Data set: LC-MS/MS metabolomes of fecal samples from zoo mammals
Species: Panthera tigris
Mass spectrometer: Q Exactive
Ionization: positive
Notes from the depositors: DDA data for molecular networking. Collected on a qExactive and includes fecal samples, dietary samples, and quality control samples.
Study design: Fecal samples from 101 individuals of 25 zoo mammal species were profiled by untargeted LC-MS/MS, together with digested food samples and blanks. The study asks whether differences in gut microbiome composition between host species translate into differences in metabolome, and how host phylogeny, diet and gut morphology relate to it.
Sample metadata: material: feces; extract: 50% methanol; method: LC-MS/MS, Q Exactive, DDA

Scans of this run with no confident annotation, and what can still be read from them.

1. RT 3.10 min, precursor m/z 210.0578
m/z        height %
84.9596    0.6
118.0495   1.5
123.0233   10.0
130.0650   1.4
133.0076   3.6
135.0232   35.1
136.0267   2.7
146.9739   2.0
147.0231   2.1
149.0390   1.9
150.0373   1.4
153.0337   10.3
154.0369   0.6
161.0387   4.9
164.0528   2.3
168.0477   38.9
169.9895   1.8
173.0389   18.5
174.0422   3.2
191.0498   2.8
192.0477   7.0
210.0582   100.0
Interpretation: Neutral losses: H2O to 192.0477, C2H2O to 168.0477.

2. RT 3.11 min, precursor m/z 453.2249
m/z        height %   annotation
60.0810    17.8       C3H10N+
70.0652    19.3       C4H8N+
72.0808    11.1       C4H10N+
85.0284    21.1       C4H5O2+
86.0964    29.3       C5H12N+
116.0707   14.0       C5H10NO2+
120.0808   15.8       C8H10N+
121.1011   9.3        C9H13+
126.0219   50.5       C2H8NO3S+
136.0758   7.6        C8H10NO+
139.1119   19.4       C9H15O+
144.1017   10.3       C7H14NO2+
185.1172   7.9        C10H17O3+
203.1276   63.1       C10H19O4+
243.1123   7.7        C14H15N2O2+
274.1106   23.2       C12H20NO4S+
287.1480   11.2       C14H23O6+
292.1208   21.6       C12H22NO5S+
303.1338   7.6        C16H19N2O4+
327.2272   12.1       C17H31N2O4+
328.2113   100.0      C17H30NO5+
453.2256   45.6       C19H37N2O8S+ (precursor)
Interpretation: C19H37N2O8S+; most likely C19H36N2O8S as [M+H]+. No structure assigned. (p = 0.85).
Possible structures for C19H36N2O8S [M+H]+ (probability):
  C[N+](C)(C)CC(CC(=O)[O-])OC(=O)CCCCCCCCC(=O)NCCS(=O)(=O)O (in silico): 0.22
  none of these: 0.78

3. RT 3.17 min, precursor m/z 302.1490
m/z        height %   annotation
70.0652    13.4       C4H8N+
75.0553    7.6        C2H7N2O+
86.0964    100.0      C5H12N+
114.0549   15.9       C5H8NO2+
116.0706   16.3       C5H10NO2+
124.0756   6.3        C7H10NO+
130.0652   8.2        C9H8N+
132.0808   10.3       C9H10N+
132.1019   13.9       C6H14NO2+
143.1178   80.4       C7H15N2O+
144.0807   10.8       C10H10N+
159.0916   66.5       C10H11N2+
170.0600   17.8       C11H8NO+
171.1127   10.5       C8H15N2O2+
172.0754   5.6        C11H10NO+
189.1232   11.7
192.1018   7.6        C11H14NO2+
243.1125   17.0       C14H15N2O2+ loss of C2H5NO
255.1125   46.4       C15H15N2O2+ loss of CH5NO
256.1157   18.4
257.1284   5.4        C15H17N2O2+ loss of CH3NO
285.1231   26.7       C16H17N2O3+ loss of NH3
Interpretation: [M+H]+ of C16H19N3O3; probably trp-pro, NC(Cc1c[nH]c2ccccc12)C(=O)N1CCCC1C(=O)O or a near isomer. (p = 0.76).
Possible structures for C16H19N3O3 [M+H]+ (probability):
  trp-pro, NC(Cc1c[nH]c2ccccc12)C(=O)N1CCCC1C(=O)O: 0.76
  none of these: 0.24

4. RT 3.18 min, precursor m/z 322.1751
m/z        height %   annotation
70.0653    4.7        C4H8N+
72.0809    20.4       C4H10N+
84.0807    3.0
86.0964    6.5        C5H12N+
114.0553   4.5        C5H8NO2+
116.0707   2.7
120.0808   37.3       C8H10N+
122.0602   5.2        C7H8NO+
123.0635   1.1
129.1022   100.0      C6H13N2O+
130.0867   1.4
157.0973   9.1        C7H13N2O2+
160.0605   1.1
166.0863   25.6       C9H12NO2+
179.1180   1.4
191.0850   6.7        C15H11+
191.1176   3.2
275.1070   1.2
286.1479   1.1
303.1393   1.1
304.1583   1.1
Interpretation: [M+H]+ of C16H23N3O4; a weak lead is Val-Gly-Phe, CC(C)C(N)C(=O)NCC(=O)NC(Cc1ccccc1)C(=O)O or something close to it. (p = 0.67).
Possible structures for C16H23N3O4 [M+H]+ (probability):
  Val-Gly-Phe, CC(C)C(N)C(=O)NCC(=O)NC(Cc1ccccc1)C(=O)O: 0.67
  none of these: 0.33

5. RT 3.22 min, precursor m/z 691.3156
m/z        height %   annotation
60.0447    12.7       C2H6NO+
86.0965    12.6       C5H12N+
120.0808   58.0       C8H10N+
132.1019   18.4       C6H14NO2+
136.0758   15.6       C8H10NO+
147.0917   11.2       C9H11N2+
162.0551   11.2       C9H8NO2+
162.0909   5.9        C10H12NO+
173.1284   6.6        C8H17N2O2+
175.0866   39.9       C10H11N2O+
194.0811   12.8       C10H12NO3+
201.1234   10.7       C9H17N2O3+
205.0973   7.9        C11H13N2O2+
217.0971   10.7       C12H13N2O2+
219.1338   19.5       C9H19N2O4+
222.0755   12.2       C11H12NO4+
249.0868   9.0        C12H13N2O4+
264.1017   18.6       C17H14NO2+
281.1284   5.3        C17H17N2O2+
283.1440   21.3       C17H19N2O2+
292.0969   26.6       C18H14NO3+
309.1231   100.0      C18H17N2O3+
Interpretation: Tentative composition C33H47N4O12+. (p = 0.71)

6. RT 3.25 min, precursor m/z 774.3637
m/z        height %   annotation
86.0964    4.5        C5H12N+
136.0757   100.0      C8H10NO+
143.0817   6.5        C6H11N2O2+
159.0764   9.3        C6H11N2O3+
207.1128   34.4       C11H15N2O2+
210.0870   5.5        C9H12N3O3+
223.1077   23.9       C11H15N2O3+
228.0975   12.7       C9H14N3O4+
230.1141   4.4
235.1075   71.0       C12H15N2O3+
251.1026   13.5       C12H15N2O4+
261.1234   6.0        C14H17N2O3+
277.1183   7.3        C14H17N2O4+
281.1246   4.4        C12H17N4O4+
295.1650   15.9       C15H23N2O4+
299.1363   6.9
302.1123   5.1
304.1287   6.2        C15H18N3O4+
306.1445   16.9       C15H20N3O4+
320.1238   16.2       C15H18N3O5+
375.1669   5.9        C18H23N4O5+
391.1601   6.1
Interpretation: C36H52N7O12+; most likely C36H51N7O12 as [M+H]+. No structure assigned. (p = 0.90).
Possible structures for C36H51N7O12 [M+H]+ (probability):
  CC(C)CC(NC(=O)C(Cc1ccc(O)cc1)NC(=O)C(CO)NC(=O)C(CO)NC(=O)C(C)NC(=O)C(C)NC(=O)C(N)Cc1ccc(O)cc1)C(=O)O (in silico): 0.15
  none of these: 0.85

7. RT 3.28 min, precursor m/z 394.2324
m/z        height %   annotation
57.0338    1.8
69.0337    5.5        C4H5O+
70.0652    8.4        C4H8N+
72.0808    34.8       C4H10N+
81.0335    3.4
84.0809    3.1
86.0963    28.9       C5H12N+
99.0440    2.0
104.0528   4.5
116.0704   5.8        C5H10NO2+
120.0809   7.5        C8H10N+
124.0755   6.7        C7H10NO+
132.1020   4.3        C6H14NO2+
136.0757   100.0      C8H10NO+
172.1155   3.4
217.1364   7.2
235.1440   38.0       C13H19N2O2+
251.1200   1.7
259.0824   35.9
260.0853   11.4
295.1646   6.6        C15H23N2O4+ loss of C5H9NO
375.1313   1.8
Interpretation: C20H32N3O5+; most likely C20H31N3O5 as [M+H]+. No structure assigned. (p = 0.94).
Possible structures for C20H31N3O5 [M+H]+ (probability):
  Tyr-Val-Leu, CC(C)CC(NC(=O)C(NC(=O)C(N)Cc1ccc(O)cc1)C(C)C)C(=O)O: 0.07
  Val-Tyr-Ile, CCC(C)C(NC(=O)C(Cc1ccc(O)cc1)NC(=O)C(N)C(C)C)C(=O)O: 0.03
  none of these: 0.90

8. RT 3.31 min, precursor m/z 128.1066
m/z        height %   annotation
56.9651    3.7
60.0446    4.4        C2H6NO+ loss of C5H8
69.0700    15.0       C5H9+ loss of C2H5NO
72.0443    1.1
72.0808    2.8
75.0097    3.6
82.0651    1.5
84.0150    23.5
86.0964    100.0      C5H12N+ loss of C2H2O
87.0996    1.3
93.0202    22.7
128.1069   20.2       C7H14NO+ (precursor)
Interpretation: C7H14NO+; most likely C7H13NO as [M+H]+. No structure assigned. (p = 0.80).
Possible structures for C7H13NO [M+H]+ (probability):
  N-[(E)-pent-1-enyl]acetamide, CCCC=CNC(C)=O: 0.17
  N-[(E)-pent-2-en-2-yl]acetamide, CCC=C(C)NC(C)=O: 0.04
  N-[(E)-pent-2-en-3-yl]acetamide, CC=C(CC)NC(C)=O: 0.03
  N-[(E)-2-methylbut-1-enyl]acetamide, CCC(C)=CNC(C)=O: 0.03
  1-acetylpiperidine, CC(=O)N1CCCCC1: 0.03
  none of these: 0.70

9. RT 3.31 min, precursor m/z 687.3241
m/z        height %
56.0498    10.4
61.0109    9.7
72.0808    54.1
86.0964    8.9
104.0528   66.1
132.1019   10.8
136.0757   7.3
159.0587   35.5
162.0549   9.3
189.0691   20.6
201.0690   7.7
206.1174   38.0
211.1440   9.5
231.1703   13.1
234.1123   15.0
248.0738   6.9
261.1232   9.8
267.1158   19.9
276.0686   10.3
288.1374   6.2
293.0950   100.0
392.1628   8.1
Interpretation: Small ions: 136.0757 C8H10NO+, 132.1019 C6H14NO2+, 86.0964 C5H12N+, 72.0808 C4H10N+, 56.0498 C3H6N+. Ranked ion formulas (unconfirmed): C40H51N2O4S2+ (score 0.18, explains 100%).

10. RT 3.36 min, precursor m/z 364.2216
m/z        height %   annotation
55.0546    2.6
70.0651    3.6
72.0808    100.0      C4H10N+
84.0809    1.2
86.0962    6.4        C5H12N+
116.0704   4.2        C5H10NO2+
120.0808   37.7       C8H10N+
124.0758   1.0
126.0221   3.4
166.0862   8.9        C9H12NO2+
171.1492   76.0       C9H19N2O+
186.0218   3.1
199.1443   10.3       C10H19N2O2+
203.1210   2.4
204.1230   1.1
217.1554   1.9
219.1493   21.2       C13H19N2O+
265.1542   4.8        C14H21N2O3+ loss of C5H9NO
299.1053   3.1
Interpretation: [M+H]+ of C19H29N3O4; a weak lead is Val-Phe-Val, CC(C)C(N)C(=O)NC(Cc1ccccc1)C(=O)NC(C(=O)O)C(C)C or something close to it. This scan alone may not settle the call. (p = 0.52).
Possible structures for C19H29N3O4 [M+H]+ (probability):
  Phe-Val-Val, CC(C)C(NC(=O)C(NC(=O)C(N)Cc1ccccc1)C(C)C)C(=O)O: 0.30
  Val-Phe-Val, CC(C)C(N)C(=O)NC(Cc1ccccc1)C(=O)NC(C(=O)O)C(C)C: 0.04
  none of these: 0.66

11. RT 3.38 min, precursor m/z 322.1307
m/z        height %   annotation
91.0542    4.6        C7H7+
93.0698    3.5
105.0695   3.5
107.0855   4.0        C8H11+
109.1012   3.8
119.0856   3.2
123.1168   3.8
126.0219   69.3       C2H8NO3S+
133.1011   67.4       C10H13+
135.1168   5.8        C10H15+
137.0961   5.0        C9H13O+
143.0855   2.9
151.1118   50.2       C10H15O+
161.0960   25.7       C11H13O+
164.0706   3.5
174.0906   3.4
179.1065   100.0      C11H15O2+
225.0699   5.1
237.0698   4.5
276.1263   3.2
286.1096   3.1
304.1205   16.2       C13H22NO5S+ loss of H2O
Interpretation: C13H24NO6S+; most likely C13H23NO6S as [M+H]+. No structure assigned. (p = 0.78)

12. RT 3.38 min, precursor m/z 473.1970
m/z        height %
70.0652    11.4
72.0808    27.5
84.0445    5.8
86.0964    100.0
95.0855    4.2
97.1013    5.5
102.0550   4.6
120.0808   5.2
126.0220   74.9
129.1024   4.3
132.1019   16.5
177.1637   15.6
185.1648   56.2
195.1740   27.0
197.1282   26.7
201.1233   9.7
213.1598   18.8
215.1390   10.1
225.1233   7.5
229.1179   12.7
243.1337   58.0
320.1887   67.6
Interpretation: Small ions: 132.1019 C6H14NO2+, 120.0808 C8H10N+, 97.1013 C7H13+, 86.0964 C5H12N+, 84.0445 C4H6NO+, 72.0808 C4H10N+, 70.0652 C4H8N+. Commonly read as 86.0964 (leucine or isoleucine immonium), though other structures fit.

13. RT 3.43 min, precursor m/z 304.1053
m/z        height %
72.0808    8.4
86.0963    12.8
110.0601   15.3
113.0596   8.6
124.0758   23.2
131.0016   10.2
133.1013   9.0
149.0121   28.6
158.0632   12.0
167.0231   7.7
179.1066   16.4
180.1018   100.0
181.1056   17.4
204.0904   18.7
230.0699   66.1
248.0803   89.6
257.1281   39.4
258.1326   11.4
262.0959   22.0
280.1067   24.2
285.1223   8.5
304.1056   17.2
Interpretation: Neutral losses: C2H2O to 262.0959. Small ions: 133.1013 C10H13+, 124.0758 C7H10NO+, 113.0596 C6H9O2+, 110.0601 C6H8NO+, 86.0963 C5H12N+, 72.0808 C4H10N+.

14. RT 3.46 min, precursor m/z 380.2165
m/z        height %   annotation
72.0808    4.3        C4H10N+
74.0600    14.4       C3H8NO+
84.0445    3.0
86.0964    29.9       C5H12N+
101.0709   16.7       C4H9N2O+
120.0808   67.9       C8H10N+
132.1018   7.6        C6H14NO2+
137.0459   9.6
143.1180   3.8
159.0915   3.5
166.0867   4.1        C9H12NO2+
176.1069   46.5       C11H14NO+
177.1026   4.7        C10H13N2O+
186.0915   4.7        C12H12NO+
187.1441   82.5       C9H19N2O2+
197.1290   4.7        C10H17N2O2+
203.1183   3.5
215.1388   8.5        C10H19N2O3+
221.1283   100.0      C12H17N2O2+
233.1492   15.4       C10H21N2O4+
249.1232   8.8        C13H17N2O3+
279.1706   4.4        C15H23N2O3+
Interpretation: C19H30N3O5+; most likely C19H29N3O5 as [M+H]+. No structure assigned. Class: Polypeptides. (p = 0.98).
Possible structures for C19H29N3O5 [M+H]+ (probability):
  Thr-Phe-Ile, CCC(C)C(NC(=O)C(Cc1ccccc1)NC(=O)C(N)C(C)O)C(=O)O: 0.16
  Thr-Phe-Leu, CC(C)CC(NC(=O)C(Cc1ccccc1)NC(=O)C(N)C(C)O)C(=O)O: 0.05
  none of these: 0.79

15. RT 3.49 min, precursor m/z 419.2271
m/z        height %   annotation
60.0810    6.6        C3H10N+
70.0652    5.3        C4H8N+
74.0599    7.0        C3H8NO+
85.0284    23.1       C4H5O2+
86.0964    67.4       C5H12N+
125.1073   8.4        C7H13N2+
139.0751   14.3       C8H11O2+
142.1227   27.5       C8H16NO+
152.1070   16.6       C9H14NO+
159.0918   15.4       C10H11N2+
169.1335   9.9        C9H17N2O+
187.1441   51.9       C9H19N2O2+
188.0705   100.0      C11H10NO2+
205.0971   50.2       C11H13N2O2+
215.1391   12.1       C10H19N2O3+
245.0926   6.1        C13H13N2O3+
288.1352   5.8
293.1486   8.3        C15H21N2O4+
294.1571   36.7       C15H22N2O4+•
295.1614   8.8
306.1442   25.5       C15H20N3O4+
316.1276   6.2
Interpretation: [M+H]+ of C21H30N4O5; a weak lead is CCC(C)C(N)C(=O)NC(C(=O)NC(Cc1c[nH]c2ccccc12)C(=O)O)C(C)O or something close to it. (p = 0.52).
Possible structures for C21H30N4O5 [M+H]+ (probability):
  CCC(C)C(N)C(=O)NC(C(=O)NC(Cc1c[nH]c2ccccc12)C(=O)O)C(C)O: 0.34
  CCC(C)C(NC(=O)C(N)C(C)O)C(=O)NC(Cc1c[nH]c2ccccc12)C(=O)O: 0.03
  none of these: 0.63

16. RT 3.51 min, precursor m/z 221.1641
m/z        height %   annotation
55.0545    4.3        C4H7+
72.0808    100.0      C4H10N+
105.0699   22.1       C8H9+
107.9599   4.6
122.0964   63.2       C8H12N+ loss of C5H9NO
139.9240   9.5
156.0499   2.0
157.9347   5.3
162.1275   7.4        C11H16N+ loss of C2H5NO
163.1310   1.3
179.9809   2.9
221.1662   6.6        C13H21N2O+ (precursor)
Interpretation: [M+H]+ of C13H20N2O; best candidate, uncertain: 2-amino-3-methyl-N-(2-phenylethyl)butanamide, CC(C)C(N)C(=O)NCCc1ccccc1. (p = 0.70).
Possible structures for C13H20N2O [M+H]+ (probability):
  2-amino-3-methyl-N-(2-phenylethyl)butanamide, CC(C)C(N)C(=O)NCCc1ccccc1: 0.70
  none of these: 0.30

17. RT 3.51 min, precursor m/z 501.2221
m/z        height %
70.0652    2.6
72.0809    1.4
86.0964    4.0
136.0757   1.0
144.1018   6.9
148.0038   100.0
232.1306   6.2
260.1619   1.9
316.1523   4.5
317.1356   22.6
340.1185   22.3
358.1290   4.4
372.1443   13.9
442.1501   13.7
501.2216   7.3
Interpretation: Neutral losses: C3H9N to 442.1501. Ranked ion formulas (unconfirmed): C21H38N2NaO8S+ (score 0.52, explains 100%). The first would be C21H38N2O8S as [M+Na]+. If C21H38N2NaO8S+: fragment formulas: 442.1501 C18H29NNaO8S+, 372.1443 C15H27NNaO6S+, 358.1290 C14H25NNaO6S+, 340.1185 C14H23NNaO5S+, 232.1306 C12H19NNaO2+, 144.1018 C7H14NO2+, 86.0964 C5H12N+.

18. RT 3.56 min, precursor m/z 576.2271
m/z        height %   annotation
70.0652    2.7
86.0964    4.2        C5H12N+
119.0856   4.9        C9H11+
126.0219   31.8       C2H8NO3S+
173.0961   4.2        C12H13O+
197.1317   3.0
199.1483   2.6
208.0638   4.9        C7H14NO4S+
209.1323   100.0      C16H17+
215.1425   5.1        C15H19O+
223.1482   2.8
227.1430   9.4        C16H19O+
237.1272   2.0
241.1590   2.8
275.1799   4.1        C21H23+
293.1895   5.6        C21H25O+
315.2103   12.9       C24H27+
333.2208   39.1       C24H29O+
351.2314   29.4       C24H31O2+
369.2415   2.4
458.2354   6.4
476.2457   10.5       C26H38NO5S+ loss of H4O4S
Interpretation: Tentative composition C26H42NO9S2+. (p = 0.69)

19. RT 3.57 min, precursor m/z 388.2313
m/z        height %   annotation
60.0810    22.1       C3H10N+
70.0652    9.9        C4H8N+
72.0809    9.2        C4H10N+
84.0809    7.9        C5H10N+
85.0282    13.3       C4H5O2+
86.0964    16.8       C5H12N+
116.0706   6.3        C5H10NO2+
121.1011   34.8       C9H13+
124.0758   6.7        C7H10NO+
126.0222   7.0
131.0856   9.2        C10H11+
144.1020   9.1        C7H14NO2+
148.0040   6.7
149.0962   22.0       C10H13O+
167.1066   52.6       C10H15O2+
185.1169   17.7       C10H17O3+
191.1065   30.4       C12H15O2+
202.1438   8.1        C10H20NO3+
209.1175   14.4       C12H17O3+
293.1380   69.6       C16H21O5+ loss of C3H13NO2
311.1481   14.4       C16H23O6+ loss of C3H11NO
388.2326   100.0      C19H34NO7+ (precursor)
Interpretation: Tentatively the lipid CAR 12:2;O3 (C19H33NO7, [M+H]+). (p = 0.53)

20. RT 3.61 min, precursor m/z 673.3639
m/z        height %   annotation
70.0652    7.3        C4H8N+
72.0809    22.2       C4H10N+
84.0443    15.5       C4H6NO+
86.0964    57.5       C5H12N+
101.0710   100.0      C4H9N2O+
136.0758   8.1        C8H10NO+
143.1180   39.9       C7H15N2O+
159.0916   12.5       C10H11N2+
171.1127   44.2       C8H15N2O2+
185.1645   6.1        C10H21N2O+
188.1394   7.4        C8H18N3O2+
230.0771   14.1       C8H12N3O5+
258.1596   24.8       C15H20N3O+
270.1237   6.3        C15H16N3O2+
286.1552   11.1       C16H20N3O2+
287.1499   9.8        C15H19N4O2+
297.1342   8.9
299.1713   35.8       C13H23N4O4+
315.1444   7.0
343.1595   15.8       C12H21N7O5+•
353.2181   6.2
485.2509   6.6        C24H33N6O5+
Interpretation: Tentative composition C32H49N8O8+. (p = 0.54)

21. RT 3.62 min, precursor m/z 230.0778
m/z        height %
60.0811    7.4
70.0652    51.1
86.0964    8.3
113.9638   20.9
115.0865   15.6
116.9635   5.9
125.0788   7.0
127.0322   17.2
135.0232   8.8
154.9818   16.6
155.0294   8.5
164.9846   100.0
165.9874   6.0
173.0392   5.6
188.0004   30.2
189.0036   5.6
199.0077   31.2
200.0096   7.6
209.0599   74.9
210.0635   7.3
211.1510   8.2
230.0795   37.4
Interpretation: Ion formula C11H13NNaO3+; adduct and structure open. Another ion of the same compound would help confirm this. Some main peaks are unassigned, so the spectrum may be mixed.

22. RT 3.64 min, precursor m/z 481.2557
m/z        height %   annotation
60.0810    21.5       C3H10N+
85.0284    34.9       C4H5O2+
126.0219   41.8       C2H8NO3S+
144.1019   19.3       C7H14NO2+
149.1325   15.9       C11H17+
162.1123   4.8        C7H16NO3+
167.1430   15.3       C11H19O+
177.1271   3.5
180.1018   15.8       C10H14NO2+
188.0704   4.3        C11H10NO2+
195.1378   5.1        C12H19O2+
212.1645   3.3
213.1483   6.5        C12H21O3+
231.1590   64.5       C12H23O4+
269.1747   10.1       C15H25O4+
297.1692   7.3        C16H25O5+
302.1417   29.1       C14H24NO4S+
315.1798   7.7        C16H27O6+
320.1522   14.1       C14H26NO5S+
355.2582   16.4       C19H35N2O4+
356.2426   100.0      C19H34NO5+
481.2573   36.1       C21H41N2O8S+ (precursor)
Interpretation: C21H41N2O8S+; most likely C21H40N2O8S as [M+H]+. No structure assigned. Class: Fatty Acyls. This scan alone may not settle the call. (p = 0.88).
Possible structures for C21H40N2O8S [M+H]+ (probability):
  C[N+](C)(C)CC(CC(=O)[O-])OC(=O)CCCCCCCCCCC(=O)NCCS(=O)(=O)O (in silico): 0.18
  none of these: 0.82
